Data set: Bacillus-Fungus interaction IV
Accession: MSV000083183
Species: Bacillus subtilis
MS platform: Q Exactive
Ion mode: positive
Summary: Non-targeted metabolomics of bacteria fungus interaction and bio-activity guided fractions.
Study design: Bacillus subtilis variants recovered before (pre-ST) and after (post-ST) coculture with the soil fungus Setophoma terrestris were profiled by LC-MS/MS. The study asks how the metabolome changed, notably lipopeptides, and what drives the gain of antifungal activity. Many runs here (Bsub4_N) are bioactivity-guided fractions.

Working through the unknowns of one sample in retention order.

{"spectrum": 1, "precursorCharge": "1+", "rtSec": 103, "pepmass": 382.1606, "data": [[84.045, 851, "C4H6NO+"], [85.029, 350], [86.097, 694, "C5H12N+"], [87.055, 612, "C3H7N2O+"], [101.071, 327], [102.055, 1005, "C4H8NO2+"], [110.071, 561, "C5H8N3+"], [120.081, 4106, "C8H10N+"], [126.055, 3699, "C6H8NO2+"], [129.066, 616, "C5H9N2O2+"], [129.102, 638, "C6H13N2O+"], [144.066, 1272, "C6H10NO3+"], [145.097, 367], [153.066, 508, "C7H9N2O2+"], [154.050, 3635, "C7H8NO3+"], [156.077, 830, "C6H10N3O2+"], [166.086, 3560, "C9H12NO2+"], [171.077, 3992, "C7H11N2O3+"], [172.061, 621, "C7H10NO4+"], [189.087, 10000, "C7H13N2O4+"], [217.082, 6860, "C8H13N2O5+"], [231.113, 486, "C13H15N2O2+"], [237.123, 373], [277.118, 516, "C14H17N2O4+"]]}
ID: Likely Ser-Glu-Phe, NC(CO)C(=O)NC(CCC(=O)O)C(=O)NC(Cc1ccccc1)C(=O)O or a close isomer (C17H23N3O7, [M+H]+). (p = 0.75).
Ranked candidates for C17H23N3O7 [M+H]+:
- Ser-Glu-Phe, NC(CO)C(=O)NC(CCC(=O)O)C(=O)NC(Cc1ccccc1)C(=O)O, p=75%
- not listed, p=25%

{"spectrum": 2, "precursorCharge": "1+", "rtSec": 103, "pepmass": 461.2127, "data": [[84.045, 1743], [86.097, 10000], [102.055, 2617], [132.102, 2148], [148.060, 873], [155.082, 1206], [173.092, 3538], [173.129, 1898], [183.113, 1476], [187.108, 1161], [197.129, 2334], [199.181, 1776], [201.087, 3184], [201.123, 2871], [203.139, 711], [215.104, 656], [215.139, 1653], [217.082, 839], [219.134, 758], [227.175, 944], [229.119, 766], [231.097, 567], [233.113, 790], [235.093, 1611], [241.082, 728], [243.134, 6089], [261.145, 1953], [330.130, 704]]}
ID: Tentative formulas, best first: C20H33N2O10+ (100% of fragment height). Under C20H33N2O10+: assigned ions: 261.145 C11H21N2O5+, 243.134 C11H19N2O4+, 241.082 C10H13N2O5+, 235.093 C8H15N2O6+, 233.113 C9H17N2O5+, 231.097 C9H15N2O5+, 229.119 C10H17N2O4+, 227.175 C12H23N2O2+, 219.134 C9H19N2O4+, 217.082 C8H13N2O5+, 215.139 C10H19N2O3+, 203.139 C9H19N2O3+, 201.123 C9H17N2O3+, 201.087 C8H13N2O4+, 199.181 C11H23N2O+, 197.129 C10H17N2O2+, 187.108 C8H15N2O3+, 183.113 C9H15N2O2+, 173.129 C8H17N2O2+, 173.092 C7H13N2O3+, 155.082 C7H11N2O2+, 148.060 C5H10NO4+, 132.102 C6H14NO2+, 102.055 C4H8NO2+, 86.097 C5H12N+, 84.045 C4H6NO+. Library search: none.

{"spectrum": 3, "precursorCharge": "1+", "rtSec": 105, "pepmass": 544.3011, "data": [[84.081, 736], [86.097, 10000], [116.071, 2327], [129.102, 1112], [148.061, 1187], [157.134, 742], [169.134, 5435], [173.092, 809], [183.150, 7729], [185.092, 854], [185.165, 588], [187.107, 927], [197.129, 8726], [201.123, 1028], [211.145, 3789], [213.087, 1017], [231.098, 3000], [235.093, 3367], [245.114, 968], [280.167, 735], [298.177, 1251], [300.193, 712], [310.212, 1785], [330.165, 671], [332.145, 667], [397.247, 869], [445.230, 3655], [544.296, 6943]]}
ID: Low-mass fragments fit 173.092 C7H13N2O3+, 169.134 C9H17N2O+, 157.134 C8H17N2O+, 129.102 C6H13N2O+, 116.071 C5H10NO2+, 86.097 C5H12N+, 84.081 C5H10N+. Possible markers: 86.097 (leucine or isoleucine immonium). Tentative formulas, best first: C29H42N3O7+ (94% of fragment height). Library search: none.

{"spectrum": 4, "precursorCharge": "1+", "rtSec": 105, "pepmass": 504.2657, "data": [[84.045, 443, "C4H6NO+"], [84.081, 605, "C5H10N+"], [86.097, 10000, "C5H12N+"], [87.100, 438], [129.102, 1249, "C6H13N2O+"], [148.061, 955], [157.134, 1405, "C8H17N2O+"], [159.113, 2439, "C7H15N2O2+"], [171.113, 635, "C8H15N2O2+"], [175.071, 671, "C6H11N2O4+"], [185.129, 1121, "C9H17N2O2+"], [187.072, 771, "C7H11N2O4+"], [187.108, 2418, "C8H15N2O3+"], [199.180, 842, "C11H23N2O+"], [200.184, 599], [201.123, 464, "C9H17N2O3+"], [203.066, 1447, "C7H11N2O5+"], [203.103, 738, "C8H15N2O4+"], [205.083, 905, "C7H13N2O5+"], [205.119, 732, "C8H17N2O4+"], [259.094, 903, "C10H15N2O6+"], [260.095, 770], [300.155, 1235, "C13H22N3O5+"], [300.191, 447, "C14H26N3O4+"], [302.134, 605, "C12H20N3O6+"], [318.169, 446, "C18H24NO4+"], [387.187, 563, "C16H27N4O7+"], [391.191, 708]]}
ID: Likely formula C21H37N5O9 ([M+H]+, ion C21H38N5O9+). This scan alone may not settle the call. (p = 0.85)

{"spectrum": 5, "precursorCharge": "1+", "rtSec": 106, "pepmass": 328.2232, "data": [[86.097, 7896, "C5H12N+"], [116.071, 10000, "C5H10NO2+"], [136.076, 416, "C8H10NO+"], [185.165, 6177, "C10H21N2O+"], [213.160, 2681, "C11H21N2O2+"], [215.139, 318]]}
ID: [M+H]+ of C16H29N3O4; a weak lead is Leu-Val-Pro, CC(C)CC(N)C(=O)NC(C(=O)N1CCCC1C(=O)O)C(C)C or something close to it. Likely class: Carboxylic acids and derivatives. (p = 0.52).
Ranked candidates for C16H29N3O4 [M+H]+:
- Ile-Val-Pro, CCC(C)C(N)C(=O)NC(C(=O)N1CCCC1C(=O)O)C(C)C, p=10%
- Val-Ile-Pro, CCC(C)C(NC(=O)C(N)C(C)C)C(=O)N1CCCC1C(=O)O, p=8%
- Leu-Val-Pro, CC(C)CC(N)C(=O)NC(C(=O)N1CCCC1C(=O)O)C(C)C, p=6%
- Val-Leu-Pro, CC(C)CC(NC(=O)C(N)C(C)C)C(=O)N1CCCC1C(=O)O, p=4%
- not listed, p=72%

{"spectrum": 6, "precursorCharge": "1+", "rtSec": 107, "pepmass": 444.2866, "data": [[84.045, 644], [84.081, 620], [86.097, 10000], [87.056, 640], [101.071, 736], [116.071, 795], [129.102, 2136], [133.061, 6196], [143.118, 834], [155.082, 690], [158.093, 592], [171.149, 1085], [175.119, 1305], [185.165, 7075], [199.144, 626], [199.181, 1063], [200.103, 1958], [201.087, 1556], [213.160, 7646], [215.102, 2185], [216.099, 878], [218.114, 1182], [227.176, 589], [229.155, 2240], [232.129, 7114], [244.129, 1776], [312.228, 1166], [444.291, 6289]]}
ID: Low-mass fragments fit 155.082 C7H11N2O2+, 143.118 C7H15N2O+, 129.102 C6H13N2O+, 116.071 C5H10NO2+, 101.071 C4H9N2O+, 87.056 C3H7N2O+, 86.097 C5H12N+, 84.081 C5H10N+, 84.045 C4H6NO+. Possible markers: 86.097 (leucine or isoleucine immonium). Tentative formulas, best first: C25H38N3O4+ (96% of fragment height). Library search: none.

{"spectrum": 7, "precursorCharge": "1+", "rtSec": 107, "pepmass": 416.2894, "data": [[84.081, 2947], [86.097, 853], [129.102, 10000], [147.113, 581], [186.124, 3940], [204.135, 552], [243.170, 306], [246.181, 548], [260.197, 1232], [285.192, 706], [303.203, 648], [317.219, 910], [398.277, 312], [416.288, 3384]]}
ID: Low-mass fragments fit 147.113 C6H15N2O2+, 129.102 C6H13N2O+, 86.097 C5H12N+, 84.081 C5H10N+. Possible markers: 84.081 (lysine or pipecolate immonium). Tentative formulas, best first: C24H38N3O3+ (83% of fragment height). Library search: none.

{"spectrum": 8, "precursorCharge": "1+", "rtSec": 109, "pepmass": 561.2895, "data": [[84.045, 1290, "C4H6NO+"], [84.081, 1284, "C5H10N+"], [86.097, 10000, "C5H12N+"], [87.100, 1220], [88.039, 1110, "C3H6NO2+"], [102.055, 1641, "C4H8NO2+"], [129.102, 2439, "C6H13N2O+"], [130.050, 1790, "C5H8NO3+"], [148.061, 2211, "C5H10NO4+"], [183.112, 2874, "C9H15N2O2+"], [187.108, 1490, "C8H15N2O3+"], [199.072, 1597, "C8H11N2O4+"], [201.123, 1931, "C9H17N2O3+"], [214.118, 2438, "C9H16N3O3+"], [215.139, 2480, "C10H19N2O3+"], [216.099, 3792, "C8H14N3O4+"], [216.143, 1711], [217.083, 4548], [219.098, 1221], [228.134, 2668, "C10H18N3O3+"], [229.118, 5913, "C10H17N2O4+"], [234.108, 3306, "C8H16N3O5+"], [243.134, 3987], [244.137, 3096], [247.111, 1807], [298.140, 1617, "C13H20N3O5+"], [316.149, 1572], [561.292, 1781, "precursor"]]}
ID: Likely formula C23H40N6O10 ([M+H]+, ion C23H41N6O10+). This scan alone may not settle the call. (p = 0.72)

{"spectrum": 9, "precursorCharge": "1+", "rtSec": 111, "pepmass": 424.1729, "data": [[84.045, 5381, "C4H6NO+"], [84.081, 1080, "C5H10N+"], [86.097, 1661, "C5H12N+"], [102.055, 2408, "C4H8NO2+"], [120.081, 8018, "C8H10N+"], [129.066, 857, "C5H9N2O2+"], [129.102, 2031, "C6H13N2O+"], [130.106, 569], [136.076, 468, "C8H10NO+"], [137.079, 364], [166.086, 10000, "C9H12NO2+"], [167.082, 1174, "C8H11N2O2+"], [168.065, 378], [195.077, 2089, "C9H11N2O3+"], [213.087, 1741, "C9H13N2O4+"], [231.096, 1820], [240.133, 322], [241.082, 1925, "C10H13N2O5+"], [241.137, 549], [259.092, 980, "C10H15N2O6+"], [277.118, 1093, "C14H17N2O4+"]]}
ID: [M+H]+ of C19H25N3O8; a weak lead is Glu-Glu-Phe, NC(CCC(=O)O)C(=O)NC(CCC(=O)O)C(=O)NC(Cc1ccccc1)C(=O)O or something close to it. Likely class: Polypeptides. (p = 0.67).
Ranked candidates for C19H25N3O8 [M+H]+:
- Glu-Glu-Phe, NC(CCC(=O)O)C(=O)NC(CCC(=O)O)C(=O)NC(Cc1ccccc1)C(=O)O, p=67%
- not listed, p=33%

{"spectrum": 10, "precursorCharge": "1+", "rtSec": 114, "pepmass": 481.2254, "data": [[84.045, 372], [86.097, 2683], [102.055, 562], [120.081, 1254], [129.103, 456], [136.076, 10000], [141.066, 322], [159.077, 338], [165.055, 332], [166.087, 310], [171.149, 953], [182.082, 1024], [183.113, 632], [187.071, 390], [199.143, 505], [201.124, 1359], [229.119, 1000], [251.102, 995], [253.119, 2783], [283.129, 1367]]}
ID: Low-mass fragments fit 171.149 C9H19N2O+, 136.076 C8H10NO+, 120.081 C8H10N+, 102.055 C4H8NO2+, 86.097 C5H12N+. Possible markers: 136.076 (tyrosine immonium), 86.097 (leucine or isoleucine immonium). No confident formula. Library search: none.

{"spectrum": 11, "precursorCharge": "1+", "rtSec": 115, "pepmass": 320.1602, "data": [[86.097, 1278, "C5H12N+"], [116.071, 379], [120.081, 2959, "C8H10N+"], [130.065, 437, "C9H8N+"], [143.045, 309], [143.118, 433, "C7H15N2O+"], [150.059, 360], [155.082, 394], [173.092, 10000, "C7H13N2O3+"], [188.071, 1770, "C11H10NO2+"], [205.097, 490, "C11H13N2O2+"], [217.134, 1043, "C13H17N2O+"], [245.129, 676, "C14H17N2O2+ (C2H5NO2 lost)"], [274.119, 305], [320.161, 1329, "precursor"]]}
ID: Best ion formula, uncertain: C16H22N3O4+. (p = 0.59).
Ranked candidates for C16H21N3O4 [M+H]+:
- Pro-Gly-Phe, O=C(CNC(=O)C1CCCN1)NC(Cc1ccccc1)C(=O)O, p=14%
- not listed, p=86%

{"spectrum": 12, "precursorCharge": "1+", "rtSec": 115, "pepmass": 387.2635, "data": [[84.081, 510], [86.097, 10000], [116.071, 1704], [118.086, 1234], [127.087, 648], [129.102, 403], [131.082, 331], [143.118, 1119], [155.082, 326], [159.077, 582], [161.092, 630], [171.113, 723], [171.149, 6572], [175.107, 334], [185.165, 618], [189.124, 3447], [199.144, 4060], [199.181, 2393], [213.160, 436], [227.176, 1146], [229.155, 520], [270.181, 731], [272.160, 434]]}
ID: Low-mass fragments fit 161.092 C6H13N2O3+, 159.077 C6H11N2O3+, 143.118 C7H15N2O+, 127.087 C6H11N2O+, 118.086 C5H12NO2+, 116.071 C5H10NO2+, 86.097 C5H12N+, 84.081 C5H10N+. Possible markers: 86.097 (leucine or isoleucine immonium). Tentative formulas, best first: C23H35N2O3+ (94% of fragment height). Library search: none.

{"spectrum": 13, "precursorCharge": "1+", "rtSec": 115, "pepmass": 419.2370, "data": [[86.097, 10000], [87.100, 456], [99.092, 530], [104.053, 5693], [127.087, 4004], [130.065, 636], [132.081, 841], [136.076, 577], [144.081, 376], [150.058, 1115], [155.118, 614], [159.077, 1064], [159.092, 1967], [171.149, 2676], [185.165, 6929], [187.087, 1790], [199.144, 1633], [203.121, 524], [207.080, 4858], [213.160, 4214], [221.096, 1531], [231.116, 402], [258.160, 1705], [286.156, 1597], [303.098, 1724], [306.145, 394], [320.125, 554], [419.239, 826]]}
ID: Tentative formulas, best first: C23H35N2O3S+ (91% of fragment height). If right, neutral C23H34N2O3S, [M+H]+. Under C23H35N2O3S+: main product ions: 231.116 C10H19N2O2S+, 213.160 C11H21N2O2+, 203.121 C9H19N2OS+, 199.144 C10H19N2O2+, 187.087 C11H11N2O+, 185.165 C10H21N2O+, 171.149 C9H19N2O+, 159.092 C10H11N2+, 159.077 C6H11N2O3+, 155.118 C8H15N2O+, 150.058 C5H12NO2S+, 136.076 C8H10NO+, 132.081 C9H10N+, 130.065 C9H8N+, 127.087 C6H11N2O+, 104.053 C4H10NS+, 99.092 C5H11N2+, 86.097 C5H12N+. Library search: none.

{"spectrum": 14, "precursorCharge": "1+", "rtSec": 116, "pepmass": 410.1926, "data": [[84.045, 304], [84.081, 491, "C5H10N+"], [86.097, 10000, "C5H12N+"], [116.071, 781, "C5H10NO2+"], [129.102, 506, "C6H13N2O+"], [136.076, 2649, "C8H10NO+"], [157.134, 410, "C8H17N2O+"], [165.055, 1225, "C9H9O3+"], [182.081, 2433, "C9H12NO3+"], [183.113, 1426, "C9H15N2O2+"], [201.124, 2664, "C9H17N2O3+"], [219.114, 436, "C12H15N2O2+"], [229.119, 2847, "C10H17N2O4+"], [233.130, 499, "C13H17N2O2+"], [251.102, 667, "C12H15N2O4+"], [262.071, 451, "C13H12NO5+"], [267.117, 582], [279.098, 417, "C13H15N2O5+"], [297.108, 1926, "C13H17N2O6+"]]}
ID: [M+H]+ of C19H27N3O7; a weak lead is Ile-Asp-Tyr, CCC(C)C(N)C(=O)NC(CC(=O)O)C(=O)NC(Cc1ccc(O)cc1)C(=O)O or something close to it. (p = 0.52).
Ranked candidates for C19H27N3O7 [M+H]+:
- Ile-Asp-Tyr, CCC(C)C(N)C(=O)NC(CC(=O)O)C(=O)NC(Cc1ccc(O)cc1)C(=O)O, p=37%
- Leu-Asp-Tyr, CC(C)CC(N)C(=O)NC(CC(=O)O)C(=O)NC(Cc1ccc(O)cc1)C(=O)O, p=8%
- not listed, p=55%

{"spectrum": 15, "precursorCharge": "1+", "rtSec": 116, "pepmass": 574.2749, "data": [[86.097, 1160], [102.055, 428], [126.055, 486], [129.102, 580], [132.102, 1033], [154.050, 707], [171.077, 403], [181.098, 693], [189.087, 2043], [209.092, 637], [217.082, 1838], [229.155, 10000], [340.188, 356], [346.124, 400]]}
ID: Low-mass fragments fit 154.050 C7H8NO3+, 132.102 C6H14NO2+, 129.102 C6H13N2O+, 86.097 C5H12N+. No confident formula. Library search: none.

{"spectrum": 16, "precursorCharge": "1+", "rtSec": 116, "pepmass": 443.2867, "data": [[86.097, 2346, "C5H12N+"], [199.108, 369], [199.181, 1097, "C11H23N2O+"], [217.119, 10000, "C9H17N2O4+"]]}
ID: Likely formula C21H38N4O6 ([M+H]+, ion C21H39N4O6+). Likely class: Polypeptides. (p = 0.81)

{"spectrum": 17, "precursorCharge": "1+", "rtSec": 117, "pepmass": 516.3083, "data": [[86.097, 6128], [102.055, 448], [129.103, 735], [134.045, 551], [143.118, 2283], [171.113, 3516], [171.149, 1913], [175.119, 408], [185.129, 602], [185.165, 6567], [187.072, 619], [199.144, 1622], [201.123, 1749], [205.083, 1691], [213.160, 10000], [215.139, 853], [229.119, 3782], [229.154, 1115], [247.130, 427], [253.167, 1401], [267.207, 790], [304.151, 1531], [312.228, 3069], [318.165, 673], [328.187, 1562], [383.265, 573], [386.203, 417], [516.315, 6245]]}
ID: Low-mass fragments fit 171.149 C9H19N2O+, 171.113 C8H15N2O2+, 143.118 C7H15N2O+, 129.103 C6H13N2O+, 86.097 C5H12N+. Possible markers: 86.097 (leucine or isoleucine immonium). No confident formula. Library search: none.

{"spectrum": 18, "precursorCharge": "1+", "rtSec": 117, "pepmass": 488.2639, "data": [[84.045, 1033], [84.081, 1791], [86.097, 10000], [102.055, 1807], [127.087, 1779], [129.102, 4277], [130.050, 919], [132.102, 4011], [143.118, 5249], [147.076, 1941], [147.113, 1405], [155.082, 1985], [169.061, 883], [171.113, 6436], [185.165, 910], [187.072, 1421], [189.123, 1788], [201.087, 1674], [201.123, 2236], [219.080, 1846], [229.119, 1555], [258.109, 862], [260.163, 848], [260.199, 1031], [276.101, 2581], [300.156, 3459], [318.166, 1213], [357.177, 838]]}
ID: Low-mass fragments fit 171.113 C8H15N2O2+, 169.061 C7H9N2O3+, 155.082 C7H11N2O2+, 147.113 C6H15N2O2+, 147.076 C5H11N2O3+, 143.118 C7H15N2O+, 132.102 C6H14NO2+, 130.050 C5H8NO3+, 129.102 C6H13N2O+, 127.087 C6H11N2O+, 102.055 C4H8NO2+, 86.097 C5H12N+, 84.081 C5H10N+, 84.045 C4H6NO+. Possible markers: 86.097 (leucine or isoleucine immonium), 84.081 (lysine or pipecolate immonium). No confident formula. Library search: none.

{"spectrum": 19, "precursorCharge": "1+", "rtSec": 117, "pepmass": 332.2183, "data": [[86.097, 2310, "C5H12N+"], [101.071, 1231, "C4H9N2O+"], [128.107, 618, "C7H14NO+"], [129.102, 578, "C6H13N2O+"], [142.123, 453, "C8H16NO+"], [149.060, 429, "C9H9O2+"], [173.129, 10000, "C8H17N2O2+"], [187.144, 972, "C9H19N2O2+"], [201.124, 2620, "C9H17N2O3+"], [215.139, 891, "C10H19N2O3+"], [219.134, 1010, "C9H19N2O4+"]]}
ID: Likely formula C15H29N3O5 ([M+H]+, ion C15H30N3O5+). (p = 0.95).
Ranked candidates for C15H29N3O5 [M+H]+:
- Thr-Val-Leu, CC(C)CC(NC(=O)C(NC(=O)C(N)C(C)O)C(C)C)C(=O)O, p=21%
- Thr-Val-Ile, CCC(C)C(NC(=O)C(NC(=O)C(N)C(C)O)C(C)C)C(=O)O, p=9%
- not listed, p=70%
